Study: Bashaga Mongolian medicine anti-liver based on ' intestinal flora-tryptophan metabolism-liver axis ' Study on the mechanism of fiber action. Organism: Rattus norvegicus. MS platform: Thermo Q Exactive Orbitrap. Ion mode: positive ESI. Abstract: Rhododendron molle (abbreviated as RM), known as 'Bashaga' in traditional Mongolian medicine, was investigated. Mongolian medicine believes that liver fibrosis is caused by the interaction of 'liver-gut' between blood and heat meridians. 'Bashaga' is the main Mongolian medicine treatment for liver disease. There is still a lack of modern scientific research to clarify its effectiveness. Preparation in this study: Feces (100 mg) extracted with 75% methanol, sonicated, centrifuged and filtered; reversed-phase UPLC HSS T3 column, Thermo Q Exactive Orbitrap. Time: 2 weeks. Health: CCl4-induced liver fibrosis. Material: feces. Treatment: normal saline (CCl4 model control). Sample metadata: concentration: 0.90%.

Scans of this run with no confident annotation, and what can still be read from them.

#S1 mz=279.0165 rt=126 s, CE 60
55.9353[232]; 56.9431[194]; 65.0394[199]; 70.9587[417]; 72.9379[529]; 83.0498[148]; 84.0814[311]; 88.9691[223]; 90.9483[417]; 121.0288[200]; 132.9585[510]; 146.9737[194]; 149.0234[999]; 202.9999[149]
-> Reads as inorganic or metal-containing ion. Estimated probability 0.80.

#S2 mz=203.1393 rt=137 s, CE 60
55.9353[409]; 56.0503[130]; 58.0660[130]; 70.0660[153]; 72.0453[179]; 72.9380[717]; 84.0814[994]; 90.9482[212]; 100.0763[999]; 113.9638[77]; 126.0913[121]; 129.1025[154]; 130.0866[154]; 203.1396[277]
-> Tentative composition C9H19N2O3+. Estimated probability 0.80.
Peak formulas, by exact mass: 203.1396: C9H19N2O3+ precursor; 130.0866: C6H12NO2+ (loss of C3H7NO); 129.1025: C6H13N2O+ (loss of C3H6O2); 126.0913: C7H12NO+ (loss of C2H7NO2); 100.0763: C5H10NO+ (loss of C4H9NO2); 84.0814: C5H10N+ (loss of C4H9NO3); 72.0453: C3H6NO+ (loss of C6H13NO2); 70.0660: C4H8N+ (loss of C5H11NO3); 58.0660: C3H8N+ (loss of C6H11NO3); 56.0503: C3H6N+ (loss of C6H13NO3)

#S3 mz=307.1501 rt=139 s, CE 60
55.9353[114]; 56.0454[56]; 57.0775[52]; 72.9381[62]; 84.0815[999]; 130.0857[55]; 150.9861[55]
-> C12H23N2O7+; most likely C12H22N2O7 as [M+H]+. No structure assigned. Likely class: Carboxylic acids and derivatives. A better scan would help confirm this. Estimated probability 0.87.
Peak formulas, by exact mass: 84.0815: C5H10N+

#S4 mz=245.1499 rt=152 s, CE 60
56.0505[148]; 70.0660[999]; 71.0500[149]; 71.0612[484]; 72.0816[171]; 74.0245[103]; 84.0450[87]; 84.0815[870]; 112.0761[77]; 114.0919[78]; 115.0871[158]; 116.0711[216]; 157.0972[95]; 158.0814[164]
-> Tentative composition C11H21N2O4+. Estimated probability 0.69. The spectrum may be mixed.
Peak formulas, by exact mass: 158.0814: C7H12NO3+ (loss of C4H9NO); 157.0972: C7H13N2O2+ (loss of C4H8O2); 116.0711: C5H10NO2+ (loss of C6H11NO2); 115.0871: C5H11N2O+ (loss of C6H10O3); 114.0919: C6H12NO+ (loss of C5H9NO3); 112.0761: C6H10NO+ (loss of C5H11NO3); 84.0815: C5H10N+ (loss of C6H11NO4); 84.0450: C4H6NO+ (loss of C7H15NO3); 74.0245: C2H4NO2+ (loss of C9H17NO2); 72.0816: C4H10N+ (loss of C7H11NO4); 71.0612: C3H7N2+ (loss of C8H14O4); 71.0500: C4H7O+ (loss of C7H14N2O3); 70.0660: C4H8N+ (loss of C7H13NO4); 56.0505: C3H6N+ (loss of C8H15NO4)

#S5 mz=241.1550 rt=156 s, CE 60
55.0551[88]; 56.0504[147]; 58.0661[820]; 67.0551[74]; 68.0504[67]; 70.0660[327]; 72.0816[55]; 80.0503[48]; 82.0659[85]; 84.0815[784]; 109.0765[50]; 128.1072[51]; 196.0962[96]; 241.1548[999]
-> Tentative composition C12H21N2O3+. Estimated probability 0.74.
Peak formulas, by exact mass: 241.1548: C12H21N2O3+ precursor; 128.1072: C7H14NO+ (loss of C5H7NO2); 109.0765: C6H9N2+ (loss of C6H12O3); 84.0815: C5H10N+ (loss of C7H11NO3); 82.0659: C5H8N+ (loss of C7H13NO3); 80.0503: C5H6N+ (loss of C7H15NO3); 72.0816: C4H10N+ (loss of C8H11NO3); 70.0660: C4H8N+ (loss of C8H13NO3); 68.0504: C4H6N+ (loss of C8H15NO3); 67.0551: C5H7+ (loss of C7H14N2O3); 58.0661: C3H8N+ (loss of C9H13NO3); 56.0504: C3H6N+ (loss of C9H15NO3); 55.0551: C4H7+ (loss of C8H14N2O3)
Structure candidates, most likely first: N,N-dimethyl-prolyl-proline, C[N+]1(C)CCCC1C(=O)N1CCCC1C(=O)O as [M]+ (21%); CN1CCCC(C(=O)N2CCCC2C(=O)O)C1 as [M+H]+ (6%); not listed (73%)

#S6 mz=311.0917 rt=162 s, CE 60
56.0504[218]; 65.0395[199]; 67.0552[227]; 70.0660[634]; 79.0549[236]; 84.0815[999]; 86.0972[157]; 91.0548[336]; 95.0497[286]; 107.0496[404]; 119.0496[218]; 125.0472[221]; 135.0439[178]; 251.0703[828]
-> By mass alone: 107.0496 C7H7O+, 95.0497 C6H7O+, 91.0548 C7H7+, 86.0972 C5H12N+, 84.0815 C5H10N+, 79.0549 C6H7+, 70.0660 C4H8N+. Often a marker: 91.0548 (benzyl or tropylium), 86.0972 (leucine or isoleucine immonium), 84.0815 (lysine or pipecolate immonium); isomers are possible. The spectrum may be mixed.

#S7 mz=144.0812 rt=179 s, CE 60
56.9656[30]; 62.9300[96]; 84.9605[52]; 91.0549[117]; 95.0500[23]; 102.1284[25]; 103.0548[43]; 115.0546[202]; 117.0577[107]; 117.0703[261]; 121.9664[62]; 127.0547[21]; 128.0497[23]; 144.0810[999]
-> Ion formula C10H10N+; adduct and structure open. A better scan would help confirm this. Estimated probability 0.98.
Peak formulas, by exact mass: 144.0810: C10H10N+ precursor; 128.0497: C9H6N+ (loss of CH4); 127.0547: C10H7+ (loss of NH3); 117.0703: C9H9+ (loss of HCN); 117.0577: C8H7N+•; 115.0546: C9H7+ (loss of CH3N); 103.0548: C8H7+ (loss of C2H3N); 91.0549: C7H7+ (loss of C3H3N)

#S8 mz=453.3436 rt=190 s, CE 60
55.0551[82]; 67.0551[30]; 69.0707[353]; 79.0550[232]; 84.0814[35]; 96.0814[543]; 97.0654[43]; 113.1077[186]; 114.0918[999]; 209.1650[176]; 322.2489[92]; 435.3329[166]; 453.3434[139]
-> [M+H]+ of C24H44N4O4, probably O=C1CCCCCNC(=O)CCCCCNC(=O)CCCCCNC(=O)CCCCCN1. Likely class: Lactams. Estimated probability 0.75.
Peak formulas, by exact mass: 453.3434: C24H45N4O4+ precursor; 209.1650: C12H21N2O+; 114.0918: C6H12NO+; 113.1077: C6H13N2+; 97.0654: C6H9O+; 96.0814: C6H10N+; 79.0550: C6H7+; 69.0707: C5H9+; 55.0551: C4H7+
Structure candidates for C24H44N4O4 [M+H]+, most likely first: O=C1CCCCCNC(=O)CCCCCNC(=O)CCCCCNC(=O)CCCCCN1 (75%); not listed (25%)

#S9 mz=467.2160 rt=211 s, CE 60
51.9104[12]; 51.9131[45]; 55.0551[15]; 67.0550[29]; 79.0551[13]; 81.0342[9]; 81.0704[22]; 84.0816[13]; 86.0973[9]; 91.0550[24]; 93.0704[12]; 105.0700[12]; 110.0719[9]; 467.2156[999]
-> Ion formula C24H32N2NaO6+; adduct and structure open. Likely class: Phenols. Another ion of the same compound would help confirm this. Estimated probability 0.98.
Peak formulas, by exact mass: 467.2156: C24H32N2NaO6+ precursor; 105.0700: C8H9+; 93.0704: C7H9+; 91.0550: C7H7+; 86.0973: C5H12N+; 84.0816: C5H10N+; 81.0704: C6H9+; 81.0342: C5H5O+; 79.0551: C6H7+; 67.0550: C5H7+; 55.0551: C4H7+

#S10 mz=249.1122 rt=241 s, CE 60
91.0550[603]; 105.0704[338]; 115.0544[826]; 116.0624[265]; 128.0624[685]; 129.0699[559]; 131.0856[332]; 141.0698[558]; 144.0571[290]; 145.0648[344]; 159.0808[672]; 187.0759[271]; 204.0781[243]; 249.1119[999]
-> Candidate ion formulas, none certain: C14H17O4+ 0.95. If C14H17O4+: fragment formulas: 187.0759 C12H11O2+, 159.0808 C11H11O+, 145.0648 C10H9O+, 141.0698 C11H9+, 131.0856 C10H11+, 129.0699 C10H9+, 115.0544 C9H7+, 105.0704 C8H9+, 91.0550 C7H7+.

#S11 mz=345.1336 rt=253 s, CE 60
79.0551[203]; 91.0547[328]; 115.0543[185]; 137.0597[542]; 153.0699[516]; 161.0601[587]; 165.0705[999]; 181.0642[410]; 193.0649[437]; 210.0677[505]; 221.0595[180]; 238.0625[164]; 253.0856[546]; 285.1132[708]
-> C19H21O6+; most likely C19H20O6 as [M+H]+. No structure assigned. Estimated probability 0.82.
Peak formulas, by exact mass: 285.1132: C17H17O4+ (loss of C2H4O2); 210.0677: C14H10O2+•; 193.0649: C14H9O+ (loss of C5H12O5); 165.0705: C13H9+ (loss of C6H12O6); 161.0601: C10H9O2+ (loss of C9H12O4); 153.0699: C12H9+ (loss of C7H12O6); 137.0597: C8H9O2+; 115.0543: C9H7+; 91.0547: C7H7+; 79.0551: C6H7+
Structure candidates for C19H20O6 [M+H]+, most likely first: COc1cc(C2Oc3c(OC)cccc3C2COC(C)=O)ccc1O (45%); not listed (55%)

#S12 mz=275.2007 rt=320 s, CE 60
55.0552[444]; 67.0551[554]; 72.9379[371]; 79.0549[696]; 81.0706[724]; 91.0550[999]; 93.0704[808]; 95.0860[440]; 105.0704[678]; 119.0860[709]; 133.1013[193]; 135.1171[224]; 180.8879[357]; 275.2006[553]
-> Ion formula C18H27O2+; adduct and structure open. Likely class: Fatty Acyls. A better scan would help confirm this. Estimated probability 0.98.
Peak formulas, by exact mass: 275.2006: C18H27O2+ precursor; 135.1171: C10H15+ (loss of C8H12O2); 133.1013: C10H13+ (loss of C8H14O2); 119.0860: C9H11+ (loss of C9H16O2); 105.0704: C8H9+ (loss of C10H18O2); 95.0860: C7H11+ (loss of C11H16O2); 93.0704: C7H9+ (loss of C11H18O2); 91.0550: C7H7+ (loss of C11H20O2); 81.0706: C6H9+ (loss of C12H18O2); 79.0549: C6H7+ (loss of C12H20O2); 67.0551: C5H7+; 55.0552: C4H7+

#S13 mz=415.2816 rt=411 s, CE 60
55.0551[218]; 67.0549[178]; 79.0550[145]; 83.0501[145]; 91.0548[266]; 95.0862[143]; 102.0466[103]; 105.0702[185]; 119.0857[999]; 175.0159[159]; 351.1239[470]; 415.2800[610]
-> By mass alone: 119.0857 C9H11+, 105.0702 C8H9+, 95.0862 C7H11+, 91.0548 C7H7+, 79.0550 C6H7+, 67.0549 C5H7+. Often a marker: 91.0548 (benzyl or tropylium); isomers are possible.

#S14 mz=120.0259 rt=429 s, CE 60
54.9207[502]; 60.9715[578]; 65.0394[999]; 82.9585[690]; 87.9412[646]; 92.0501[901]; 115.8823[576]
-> Reads as inorganic or metal-containing ion. Estimated probability 0.65.

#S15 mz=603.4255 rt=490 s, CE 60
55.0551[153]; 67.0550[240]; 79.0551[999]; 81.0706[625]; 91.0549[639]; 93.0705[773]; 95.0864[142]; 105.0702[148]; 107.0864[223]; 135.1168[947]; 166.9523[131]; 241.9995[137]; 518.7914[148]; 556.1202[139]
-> Tentative composition C36H59O7+. Estimated probability 0.76.
Peak formulas, by exact mass: 135.1168: C10H15+; 107.0864: C8H11+; 105.0702: C8H9+; 95.0864: C7H11+; 93.0705: C7H9+; 91.0549: C7H7+; 81.0706: C6H9+; 79.0551: C6H7+; 67.0550: C5H7+; 55.0551: C4H7+

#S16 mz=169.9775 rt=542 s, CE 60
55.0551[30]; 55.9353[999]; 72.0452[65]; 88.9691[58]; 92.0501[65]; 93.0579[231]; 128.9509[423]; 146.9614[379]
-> Reads as inorganic or metal-containing ion. Estimated probability 0.80.

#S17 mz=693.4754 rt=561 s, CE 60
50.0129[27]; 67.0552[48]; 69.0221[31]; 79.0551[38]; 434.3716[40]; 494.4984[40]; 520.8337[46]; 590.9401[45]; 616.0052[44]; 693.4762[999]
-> Ion formula C34H70NaO12+; adduct and structure open. Another ion of the same compound would help confirm this.

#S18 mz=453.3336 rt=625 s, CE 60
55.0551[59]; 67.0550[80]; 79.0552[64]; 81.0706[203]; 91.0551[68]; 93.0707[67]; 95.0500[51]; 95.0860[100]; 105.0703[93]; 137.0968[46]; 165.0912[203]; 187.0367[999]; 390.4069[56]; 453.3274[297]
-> By mass alone: 105.0703 C8H9+, 95.0860 C7H11+, 95.0500 C6H7O+, 93.0707 C7H9+, 91.0551 C7H7+, 81.0706 C6H9+, 67.0550 C5H7+.

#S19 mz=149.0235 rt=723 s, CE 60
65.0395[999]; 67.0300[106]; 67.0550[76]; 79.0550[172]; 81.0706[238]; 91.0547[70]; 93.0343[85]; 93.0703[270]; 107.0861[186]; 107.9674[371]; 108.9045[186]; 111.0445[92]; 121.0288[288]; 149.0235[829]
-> Ion formula C8H5O3+; adduct and structure open. The spectrum may be mixed.

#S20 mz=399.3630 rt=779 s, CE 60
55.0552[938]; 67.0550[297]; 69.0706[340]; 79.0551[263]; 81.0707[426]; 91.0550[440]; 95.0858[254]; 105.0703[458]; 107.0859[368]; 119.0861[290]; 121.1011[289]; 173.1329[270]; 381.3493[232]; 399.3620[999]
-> C28H47O+; most likely C28H46O as [M+H]+. No structure assigned. Estimated probability 0.86.
Peak formulas, by exact mass: 399.3620: C28H47O+ precursor; 173.1329: C13H17+; 121.1011: C9H13+; 119.0861: C9H11+; 107.0859: C8H11+; 105.0703: C8H9+; 95.0858: C7H11+; 91.0550: C7H7+; 81.0707: C6H9+; 79.0551: C6H7+; 69.0706: C5H9+; 67.0550: C5H7+; 55.0552: C4H7+
Structure candidates for C28H46O [M+H]+, most likely first: Dihydrotachysterol, CC1CCC(O)CC1=CC=C1CCCC2(C)C1CCC2C(C)C=CC(C)C(C)C (23%); CC(C)CC=CC(C)C1CCC2C3=CCC4C(C)C(O)CCC4(C)C3CCC21C (14%); campesta-7,22E-dien-3beta-ol, CC(C)C(C)C=CC(C)C1CCC2C3=CCC4CC(O)CCC4(C)C3CCC21C (7%); not listed (56%)
